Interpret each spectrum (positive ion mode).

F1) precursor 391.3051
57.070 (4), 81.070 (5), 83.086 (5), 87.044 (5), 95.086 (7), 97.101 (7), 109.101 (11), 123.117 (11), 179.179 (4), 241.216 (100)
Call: Candidate ion formulas, none certain: C21H43O6+ (100% of fragment height). The first would be C21H42O6 as [M+H]+. Under C21H43O6+: main product ions: 241.216 C15H29O2+, 179.179 C13H23+, 123.117 C9H15+, 109.101 C8H13+, 97.101 C7H13+, 95.086 C7H11+, 87.044 C4H7O2+, 83.086 C6H11+, 81.070 C6H9+, 57.070 C4H9+. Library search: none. RT = 404 s

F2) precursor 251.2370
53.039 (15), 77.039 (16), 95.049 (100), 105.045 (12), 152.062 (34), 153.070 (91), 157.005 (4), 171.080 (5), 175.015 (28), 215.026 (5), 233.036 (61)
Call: Composition C17H31O+; not identified further. A better scan would help confirm this. RT = 451 s

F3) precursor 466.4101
57.070 (65, C4H9+), 71.086 (63, C5H11+), 85.101 (66, C6H13+), 87.044 (46, C4H7O2+), 89.060 (100), 99.117 (10, C7H15+), 113.133 (6, C8H17+), 133.086 (60), 151.097 (6, C6H15O4+), 177.113 (6), 195.123 (10, C8H19O5+), 239.149 (39, C10H23O6+), 285.934 (6), 449.383 (20, C25H53O6+ (loss of NH3))
Call: [M+NH4]+ of C25H52O6; a weak lead is CCCCCCCCCCCCCCCOCCOCCOCCOCCOCCO or something close to it. RT = 460 s.
Ranked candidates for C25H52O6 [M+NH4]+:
- 54% CCCCCCCCCCCCCCCOCCOCCOCCOCCOCCO
- 46% something else

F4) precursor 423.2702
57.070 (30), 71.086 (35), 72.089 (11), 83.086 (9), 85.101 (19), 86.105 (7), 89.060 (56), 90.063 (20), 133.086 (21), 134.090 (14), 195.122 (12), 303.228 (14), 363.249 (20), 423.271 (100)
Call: Losses from the precursor: C2H4O2 to 363.249. Fragments with one fitting formula: 133.086 C6H13O3+, 89.060 C4H9O2+, 85.101 C6H13+, 83.086 C6H11+, 71.086 C5H11+, 57.070 C4H9+. Candidate ion formulas, none certain: C19H39N2O8+ (67% of fragment height). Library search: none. RT = 434 s

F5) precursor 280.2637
55.055 (10, C4H7+), 67.055 (13, C5H7+), 69.070 (16, C5H9+), 81.070 (23, C6H9+), 83.086 (18, C6H11+), 95.086 (31, C7H11+), 97.101 (10, C7H13+), 109.101 (14, C8H13+), 119.086 (8, C9H11+), 123.117 (11, C9H15+), 133.101 (12, C10H13+), 245.226 (13, C18H29+ (loss of H2O + NH3)), 263.237 (13, C18H31O+ (loss of NH3)), 280.264 (100, precursor)
Call: A weak lead: FA 18:2 amide, C18H33NO, [M+H]+. RT = 461 s

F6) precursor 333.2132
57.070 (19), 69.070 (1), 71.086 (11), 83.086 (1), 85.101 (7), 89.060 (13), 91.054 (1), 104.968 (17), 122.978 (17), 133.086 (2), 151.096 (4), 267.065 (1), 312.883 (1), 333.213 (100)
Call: Fragments with one fitting formula: 133.086 C6H13O3+, 91.054 C7H7+, 89.060 C4H9O2+, 85.101 C6H13+, 83.086 C6H11+, 71.086 C5H11+, 57.070 C4H9+. No confident formula. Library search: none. RT = 457 s

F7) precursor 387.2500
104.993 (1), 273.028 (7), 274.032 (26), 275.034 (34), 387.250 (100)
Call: Composition C22H36NaO4+; not identified further. Another ion of the same compound would help confirm this. RT = 453 s

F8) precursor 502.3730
57.070 (15, C4H9+), 71.086 (36, C5H11+), 85.101 (26, C6H13+), 89.060 (100), 121.065 (44, C8H9O+), 133.086 (57), 147.080 (11, C10H11O+), 165.091 (32, C10H13O2+), 177.112 (13), 209.117 (12, C12H17O3+), 247.206 (21, C17H27O+), 291.231 (27), 359.206 (31, C18H31O7+), 485.348 (12, C27H49O7+ (loss of NH3))
Call: [M+NH4]+ of C27H48O7; a weak lead is CCCCCCCCCc1ccc(OCCOCCOCCOCCOCCOCCO)cc1 or something close to it. Class: Benzene and substituted derivatives. RT = 415 s.
Ranked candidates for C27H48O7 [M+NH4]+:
- 21% CCCCCCC(C)(C)c1ccc(OCCOCCOCCOCCOCCOCCO)cc1
- 14% CCCCCCCCCc1ccc(OCCOCCOCCOCCOCCOCCO)cc1
- 65% something else

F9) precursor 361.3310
57.070 (93, C4H9+), 69.070 (5, C5H9+), 71.086 (100, C5H11+), 85.101 (84, C6H13+), 89.060 (77), 133.086 (14), 151.097 (35, C6H15O4+), 222.871 (4), 280.814 (4)
Call: [M+H]+ of C21H44O4; a weak lead is 2-[2-(2-pentadecoxyethoxy)ethoxy]ethanol, CCCCCCCCCCCCCCCOCCOCCOCCO or something close to it. Class: Organooxygen compounds. RT = 464 s.
Ranked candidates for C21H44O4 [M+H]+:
- 38% 2-[2-(2-pentadecoxyethoxy)ethoxy]ethanol, CCCCCCCCCCCCCCCOCCOCCOCCO
- 62% something else

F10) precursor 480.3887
57.070 (48, C4H9+), 71.086 (44, C5H11+), 85.101 (36, C6H13+), 87.044 (100, C4H7O2+), 89.060 (65), 104.071 (7), 131.070 (65, C6H11O3+), 133.086 (31), 142.939 (8), 151.097 (7, C6H15O4+), 175.096 (12, C8H15O4+), 177.113 (12), 195.123 (52, C8H19O5+), 377.326 (56, C21H45O5+)
Call: Ion C25H54NO7+, likely [M+NH4]+ of C25H50O7; structure open. RT = 463 s.
Ranked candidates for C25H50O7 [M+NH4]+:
- 22% CCCCCCCCCCCCCOCCOCCOCCOCCOCCC(=O)OC
- 78% something else

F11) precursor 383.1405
57.070 (23, C4H9+), 187.057 (6), 233.036 (5, C12H10O3P+), 327.078 (100, C18H16O4P+ (loss of C4H8)), 383.142 (28, precursor)
Call: [M+H]+ of C22H23O4P; a weak lead is (2-tert-butylphenyl) diphenyl phosphate, CC(C)(C)c1ccccc1OP(=O)(Oc1ccccc1)Oc1ccccc1 or something close to it. RT = 447 s.
Ranked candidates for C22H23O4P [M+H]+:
- 31% (2-tert-butylphenyl) diphenyl phosphate, CC(C)(C)c1ccccc1OP(=O)(Oc1ccccc1)Oc1ccccc1
- 22% (4-tert-butylphenyl) diphenyl phosphate, CC(C)(C)c1ccc(OP(=O)(Oc2ccccc2)Oc2ccccc2)cc1
- 47% something else

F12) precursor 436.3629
57.070 (39, C4H9+), 71.086 (42, C5H11+), 85.101 (26, C6H13+), 86.060 (6, C4H8NO+), 87.044 (100, C4H7O2+), 89.060 (32), 99.117 (5, C7H15+), 104.071 (9, C4H10NO2+), 131.070 (80, C6H11O3+), 133.086 (12), 151.096 (54, C6H15O4+), 175.096 (9, C8H15O4+), 330.302 (7), 333.299 (28, C19H41O4+)
Call: Ion formula probably C23H50NO6+. RT = 464 s.
Ranked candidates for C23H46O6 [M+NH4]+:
- 7% 2-[2-[2-(2-tridecoxyethoxy)ethoxy]ethoxy]ethyl acetate, CCCCCCCCCCCCCOCCOCCOCCOCCOC(C)=O
- 3% methyl 3-[2-[2-(2-tridecoxyethoxy)ethoxy]ethoxy]propanoate, CCCCCCCCCCCCCOCCOCCOCCOCCC(=O)OC
- 90% something else

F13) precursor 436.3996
57.070 (54, C4H9+), 58.074 (10), 71.086 (69, C5H11+), 72.089 (17), 85.101 (38, C6H13+), 86.104 (7), 87.044 (7, C4H7O2+), 89.060 (100), 90.063 (17), 133.086 (47), 134.089 (11), 195.123 (11, C8H19O5+), 239.148 (8), 391.343 (10, C22H47O5+ (loss of C2H7N))
Call: Ion formula probably C24H54NO5+. The call may need more than this one scan. RT = 445 s.
Ranked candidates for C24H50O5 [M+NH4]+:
- 44% 2-[2-[2-(2-hexadecoxyethoxy)ethoxy]ethoxy]ethanol, CCCCCCCCCCCCCCCCOCCOCCOCCOCCO
- 56% something else

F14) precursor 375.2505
57.070 (7, C4H9+), 69.070 (21, C5H9+), 71.086 (6, C5H11+), 83.086 (8, C6H11+), 85.101 (7, C6H13+), 89.060 (30), 97.101 (9, C7H13+), 109.101 (7, C8H13+), 111.117 (19, C8H15+), 125.132 (12, C9H17+), 133.086 (15), 149.096 (7, C10H13O+), 195.122 (14), 375.251 (100, precursor)
Call: Ion formula probably C21H36NaO4+. Another ion of the same compound would help confirm this. RT = 407 s

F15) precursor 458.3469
57.070 (20, C4H9+), 71.086 (44, C5H11+), 85.101 (27, C6H13+), 89.060 (100), 121.065 (75, C8H9O+), 133.086 (68), 147.080 (12, C10H11O+), 165.091 (52, C10H13O2+), 177.112 (10), 209.117 (22, C12H17O3+), 247.205 (18, C17H27O+), 291.232 (17), 315.180 (86, C16H27O6+), 441.320 (13, C25H45O6+ (loss of NH3))
Call: [M+NH4]+ of C25H44O6; a weak lead is CCCCCCCCCc1ccc(OCCOCCOCCOCCOCCO)cc1 or something close to it. Class: Benzene and substituted derivatives. RT = 417 s.
Ranked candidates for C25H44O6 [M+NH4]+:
- 28% CCCCCCC(C)(C)c1ccc(OCCOCCOCCOCCOCCO)cc1
- 14% CCCCCCCCCc1ccc(OCCOCCOCCOCCOCCO)cc1
- 58% something else

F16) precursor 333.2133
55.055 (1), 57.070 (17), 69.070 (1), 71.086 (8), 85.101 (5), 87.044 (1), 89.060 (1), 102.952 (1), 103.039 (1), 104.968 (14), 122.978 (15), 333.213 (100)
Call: Fragments with one fitting formula: 103.039 C4H7O3+, 85.101 C6H13+, 71.086 C5H11+, 69.070 C5H9+, 57.070 C4H9+. No confident formula. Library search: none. RT = 411 s

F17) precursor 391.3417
57.070 (91, C4H9+), 71.086 (92, C5H11+), 85.101 (68, C6H13+), 87.044 (7, C4H7O2+), 89.060 (100), 99.044 (7, C5H7O2+), 99.117 (5, C7H15+), 103.039 (33, C4H7O3+), 107.070 (7, C4H11O3+), 133.086 (38), 151.096 (7, C6H15O4+), 177.112 (6), 195.122 (32, C8H19O5+), 391.342 (6, precursor)
Call: [M+H]+ of C22H46O5; a weak lead is 2-[2-[2-(2-tetradecoxyethoxy)ethoxy]ethoxy]ethanol, CCCCCCCCCCCCCCOCCOCCOCCOCCO or something close to it. Class: Organooxygen compounds. RT = 435 s.
Ranked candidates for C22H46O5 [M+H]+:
- 64% 2-[2-[2-(2-tetradecoxyethoxy)ethoxy]ethoxy]ethanol, CCCCCCCCCCCCCCOCCOCCOCCOCCO
- 36% something else

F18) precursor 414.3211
57.070 (9, C4H9+), 71.086 (34, C5H11+), 85.101 (17, C6H13+), 89.060 (44), 93.070 (8, C7H9+), 119.085 (9, C9H11+), 121.065 (45, C8H9O+), 133.086 (21), 165.091 (34, C10H13O2+), 177.112 (6), 209.116 (8), 231.084 (100), 232.087 (60), 271.153 (55, C14H23O5+)
Call: Composition C23H44NO5+; not identified further. RT = 419 s

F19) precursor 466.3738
57.070 (47, C4H9+), 71.086 (48, C5H11+), 85.101 (35, C6H13+), 87.044 (100, C4H7O2+), 89.060 (87), 99.117 (12, C7H15+), 103.039 (15, C4H7O3+), 104.070 (10, C4H10NO2+), 107.070 (8, C4H11O3+), 131.070 (27, C6H11O3+), 133.086 (45), 177.112 (13), 195.122 (56, C8H19O5+), 363.310 (75, C20H43O5+)
Call: Ion formula probably C24H52NO7+. RT = 446 s.
Ranked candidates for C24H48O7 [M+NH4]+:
- 13% CCCCCCCCCCCCOCCOCCOCCOCCOCCOC(C)=O
- 11% CCCCCCCCCCCCCCOCCOCCOCCOCCOCC(=O)O
- 5% CCCCCCCCCCCCOCCOCCOCCOCCOCCC(=O)OC
- 71% something else

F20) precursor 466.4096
57.070 (38, C4H9+), 58.074 (5), 71.086 (44, C5H11+), 72.089 (7), 85.101 (28, C6H13+), 89.060 (100), 90.063 (13), 133.086 (58), 134.089 (11), 177.111 (13), 239.149 (15, C10H23O6+), 255.233 (6), 421.353 (23, C23H49O6+ (loss of C2H7N)), 466.409 (6, precursor)
Call: [M+NH4]+ of C25H52O6; a weak lead is CCCCCCCCCCCCCCCOCCOCCOCCOCCOCCO or something close to it. Class: Organooxygen compounds. RT = 429 s.
Ranked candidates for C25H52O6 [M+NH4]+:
- 55% CCCCCCCCCCCCCCCOCCOCCOCCOCCOCCO
- 45% something else

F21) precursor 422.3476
57.070 (63, C4H9+), 59.050 (6, C3H7O+), 71.086 (60, C5H11+), 85.101 (48, C6H13+), 87.044 (88, C4H7O2+), 89.060 (80), 99.117 (10, C7H15+), 103.039 (10, C4H7O3+), 104.070 (15, C4H10NO2+), 107.070 (9, C4H11O3+), 131.070 (23, C6H11O3+), 133.086 (26), 151.096 (100, C6H15O4+), 319.284 (60, C18H39O4+)
Call: Ion formula probably C22H48NO6+. RT = 448 s.
Ranked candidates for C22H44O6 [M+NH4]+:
- 7% 4-[2-[2-(2-dodecoxyethoxy)ethoxy]ethoxy]butanoic acid, CCCCCCCCCCCCOCCOCCOCCOCCCC(=O)O
- 6% 2-[2-[2-(2-hydroxyethoxy)ethoxy]ethoxy]ethyl tetradecanoate, CCCCCCCCCCCCCC(=O)OCCOCCOCCOCCO
- 5% methyl 3-[2-[2-(2-dodecoxyethoxy)ethoxy]ethoxy]propanoate, CCCCCCCCCCCCOCCOCCOCCOCCC(=O)OC
- 4% 2-[2-[2-(2-dodecoxyethoxy)ethoxy]ethoxy]ethyl acetate, CCCCCCCCCCCCOCCOCCOCCOCCOC(C)=O
- 78% something else

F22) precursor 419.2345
54.070 (5), 57.070 (29, C4H9+), 78.997 (6), 87.044 (8), 89.038 (5, C7H5+), 137.048 (5), 232.142 (5), 251.047 (100, C12H12O4P+), 307.110 (53, C16H20O4P+), 363.173 (50, C20H28O4P+ (loss of C4H8)), 387.252 (48)
Call: [M+H]+ of C24H35O4P; a weak lead is CC(C)(C)c1ccc(OP(=O)(O)Oc2ccccc2C(C)(C)C)c(C(C)(C)C)c1 or something close to it. Class: Organic phosphoric acids and derivatives. RT = 457 s.
Ranked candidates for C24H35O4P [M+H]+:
- 22% CC(C)(C)c1ccc(OP(=O)(O)Oc2ccccc2C(C)(C)C)c(C(C)(C)C)c1
- 5% CC(C)(C)c1ccc(OP(=O)(O)Oc2ccc(C(C)(C)C)cc2C(C)(C)C)cc1 (in silico)
- 73% something else

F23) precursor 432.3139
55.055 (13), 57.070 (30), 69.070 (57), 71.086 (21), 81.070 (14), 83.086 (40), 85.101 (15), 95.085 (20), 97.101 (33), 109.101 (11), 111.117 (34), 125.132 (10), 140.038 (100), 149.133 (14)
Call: Candidate ion formulas, none certain: C23H46NO4S+ (100% of fragment height). The first would be C23H45NO4S as [M+H]+. Under C23H46NO4S+: assigned ions: 149.133 C11H17+, 140.038 C3H10NO3S+, 125.132 C9H17+, 111.117 C8H15+, 109.101 C8H13+, 97.101 C7H13+, 95.085 C7H11+, 85.101 C6H13+, 83.086 C6H11+, 81.070 C6H9+, 71.086 C5H11+, 69.070 C5H9+, 57.070 C4H9+, 55.055 C4H7+. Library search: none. RT = 446 s

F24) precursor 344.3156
70.065 (11, C4H8N+), 88.076 (57, C4H10NO+), 106.086 (100, C4H12NO2+), 283.263 (16, C18H35O2+ (loss of C2H7NO)), 344.316 (11, precursor)
Call: [M+H]+ of C20H41NO3; probably N,N-bis(2-hydroxyethyl)hexadecanamide, CCCCCCCCCCCCCCCC(=O)N(CCO)CCO or a near isomer. Class: Fatty Acyls. RT = 430 s.
Ranked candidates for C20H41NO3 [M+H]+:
- 78% N,N-bis(2-hydroxyethyl)hexadecanamide, CCCCCCCCCCCCCCCC(=O)N(CCO)CCO
- 22% something else

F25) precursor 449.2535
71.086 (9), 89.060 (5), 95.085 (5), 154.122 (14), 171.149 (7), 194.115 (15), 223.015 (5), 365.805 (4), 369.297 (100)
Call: Ion formula probably C25H37O7+. Another ion of the same compound would help confirm this. Some main peaks are unassigned, so the spectrum may be mixed. RT = 435 s

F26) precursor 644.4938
57.070 (26, C4H9+), 59.050 (10, C3H7O+), 71.086 (32, C5H11+), 73.065 (9, C4H9O+), 83.085 (4, C6H11+), 85.101 (20, C6H13+), 87.044 (14, C4H7O2+), 89.060 (100, C4H9O2+), 99.117 (4, C7H15+), 103.075 (10, C5H11O2+), 117.091 (9, C6H13O2+), 131.070 (9, C6H11O3+), 133.086 (68, C6H13O3+), 177.112 (17, C8H17O4+)
Call: [M+NH4]+ of C32H66O11; a weak lead is CCCCCCCCCCCCOCCOCCOCCOCCOCCOCCOCCOCCOCCOCCO or something close to it. Class: Organooxygen compounds. RT = 424 s.
Ranked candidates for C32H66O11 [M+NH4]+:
- 53% CCCCCCCCCCCCOCCOCCOCCOCCOCCOCCOCCOCCOCCOCCO
- 47% something else

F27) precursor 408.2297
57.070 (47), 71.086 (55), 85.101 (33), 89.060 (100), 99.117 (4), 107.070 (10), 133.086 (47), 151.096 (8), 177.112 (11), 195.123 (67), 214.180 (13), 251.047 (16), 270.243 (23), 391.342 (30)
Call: Fragments with one fitting formula: 151.096 C6H15O4+, 133.086 C6H13O3+, 107.070 C4H11O3+, 89.060 C4H9O2+, 85.101 C6H13+, 71.086 C5H11+, 57.070 C4H9+. No confident formula. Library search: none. RT = 454 s

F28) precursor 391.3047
57.070 (100, C4H9+), 59.050 (11, C3H7O+), 69.070 (6, C5H9+), 71.086 (99, C5H11+), 85.101 (68, C6H13+), 87.044 (30, C4H7O2+), 89.060 (63), 103.039 (94, C4H7O3+), 103.075 (7, C5H11O2+), 107.070 (9, C4H11O3+), 133.086 (26), 163.096 (23, C7H15O4+), 191.091 (10, C8H15O5+), 195.123 (15, C8H19O5+)
Call: Ion C21H43O6+, likely [M+H]+ of C21H42O6; structure open. RT = 433 s.
Ranked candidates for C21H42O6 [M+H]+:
- 18% 2-[2-[2-(2-tridecoxyethoxy)ethoxy]ethoxy]acetic acid, CCCCCCCCCCCCCOCCOCCOCCOCC(=O)O
- 9% tridecyl 2-[2-[2-(2-hydroxyethoxy)ethoxy]ethoxy]acetate, CCCCCCCCCCCCCOC(=O)COCCOCCOCCO
- 73% something else

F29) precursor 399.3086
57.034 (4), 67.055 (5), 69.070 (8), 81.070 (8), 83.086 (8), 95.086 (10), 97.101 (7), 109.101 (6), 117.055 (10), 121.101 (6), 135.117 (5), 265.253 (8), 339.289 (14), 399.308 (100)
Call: Fragments with one fitting formula: 135.117 C10H15+, 121.101 C9H13+, 117.055 C5H9O3+, 109.101 C8H13+, 97.101 C7H13+, 95.086 C7H11+, 83.086 C6H11+, 81.070 C6H9+, 69.070 C5H9+, 67.055 C5H7+, 57.034 C3H5O+. Candidate ion formulas, none certain: C21H44NaO5+ (100% of fragment height). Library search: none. RT = 444 s

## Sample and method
Source given for the study: environmental samples
MS platform: Q Exactive
Sample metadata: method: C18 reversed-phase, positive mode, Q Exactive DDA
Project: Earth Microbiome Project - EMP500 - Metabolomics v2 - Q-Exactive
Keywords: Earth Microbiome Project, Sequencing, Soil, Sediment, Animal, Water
